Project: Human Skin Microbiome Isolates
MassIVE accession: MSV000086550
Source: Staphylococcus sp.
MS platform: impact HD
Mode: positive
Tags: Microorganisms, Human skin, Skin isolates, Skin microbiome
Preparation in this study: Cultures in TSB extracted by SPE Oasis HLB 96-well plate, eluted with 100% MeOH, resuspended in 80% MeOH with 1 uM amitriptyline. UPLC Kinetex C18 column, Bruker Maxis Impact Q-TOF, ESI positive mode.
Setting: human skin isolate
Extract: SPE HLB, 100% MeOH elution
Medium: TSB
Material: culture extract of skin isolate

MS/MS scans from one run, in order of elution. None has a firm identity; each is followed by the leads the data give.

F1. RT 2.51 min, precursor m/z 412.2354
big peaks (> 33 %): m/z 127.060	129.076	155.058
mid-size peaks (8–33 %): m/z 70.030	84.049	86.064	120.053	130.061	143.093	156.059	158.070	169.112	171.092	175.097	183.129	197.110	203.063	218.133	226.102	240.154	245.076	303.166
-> By mass alone: 171.092 C11H11N2+.

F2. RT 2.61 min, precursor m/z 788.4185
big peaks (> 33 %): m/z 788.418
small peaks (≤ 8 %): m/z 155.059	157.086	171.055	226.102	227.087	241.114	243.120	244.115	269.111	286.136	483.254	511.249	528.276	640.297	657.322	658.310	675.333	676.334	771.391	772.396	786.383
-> Mass differences fit NH3 to 771.391. By mass alone: 157.086 C8H13O3+.

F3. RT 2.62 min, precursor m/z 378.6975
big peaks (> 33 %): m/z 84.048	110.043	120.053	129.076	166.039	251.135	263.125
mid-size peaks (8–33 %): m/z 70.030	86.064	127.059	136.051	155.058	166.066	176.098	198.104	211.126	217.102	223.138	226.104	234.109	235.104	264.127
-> By mass alone: 166.066 C12H8N+.

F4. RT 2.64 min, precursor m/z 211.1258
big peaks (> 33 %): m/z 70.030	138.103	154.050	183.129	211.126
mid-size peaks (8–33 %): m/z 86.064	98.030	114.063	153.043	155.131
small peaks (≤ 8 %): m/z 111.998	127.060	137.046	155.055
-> Not annotated.

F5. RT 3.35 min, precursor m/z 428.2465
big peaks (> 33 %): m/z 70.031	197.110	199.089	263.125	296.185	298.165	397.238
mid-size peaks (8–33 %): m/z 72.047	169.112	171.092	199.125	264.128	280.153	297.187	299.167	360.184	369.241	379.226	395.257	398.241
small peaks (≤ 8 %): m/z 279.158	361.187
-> Mass differences fit C5H8 to 360.184. By mass alone: 171.092 C11H11N2+.

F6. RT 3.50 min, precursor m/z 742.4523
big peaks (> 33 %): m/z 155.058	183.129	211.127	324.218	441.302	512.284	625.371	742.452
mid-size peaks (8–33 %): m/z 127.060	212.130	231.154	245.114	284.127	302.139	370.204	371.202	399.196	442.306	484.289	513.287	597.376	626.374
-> Ion formula probably C38H60N7O8+. The call may need more than this one scan. (p = 0.60).
Structure candidates for C38H59N7O8 [M+H]+, most likely first: CCC(C)C(NC(=O)C(NC(=O)C1CCCN1C(=O)C(Cc1ccccc1)NC(=O)C1CCCN1C(=O)CN)C(C)CC)C(=O)NC(C(=O)O)C(C)C 13%; CCC(C)C(NC(=O)C1CCCN1C(=O)C(Cc1ccccc1)NC(=O)C1CCCN1C(=O)CN)C(=O)NC(CC(C)C)C(=O)NC(C(=O)O)C(C)C 7%; other 80%
Assigned peaks: 155.058 C7H9NO3+•; 284.127 C15H16N4O2+•; 302.139 C17H20NO4+; 324.218 C19H26N5+; 370.204 C11H28N7O7+; 371.202 C26H27O2+; 399.196 C27H27O3+; 484.289 C21H38N7O6+; 597.376 C32H49N6O5+; 625.371 C33H49N6O6+; 742.452 C38H60N7O8+ (precursor)

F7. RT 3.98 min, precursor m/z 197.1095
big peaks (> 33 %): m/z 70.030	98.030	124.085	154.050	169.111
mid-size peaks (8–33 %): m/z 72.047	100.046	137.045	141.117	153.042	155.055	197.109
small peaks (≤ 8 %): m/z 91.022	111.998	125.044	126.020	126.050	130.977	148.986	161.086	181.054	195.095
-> Unassigned.

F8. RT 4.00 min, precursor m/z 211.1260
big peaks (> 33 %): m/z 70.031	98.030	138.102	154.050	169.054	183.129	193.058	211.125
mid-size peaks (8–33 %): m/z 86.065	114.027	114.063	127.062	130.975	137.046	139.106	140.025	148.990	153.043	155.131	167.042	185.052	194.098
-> Mass differences fit NH3 to 194.098.
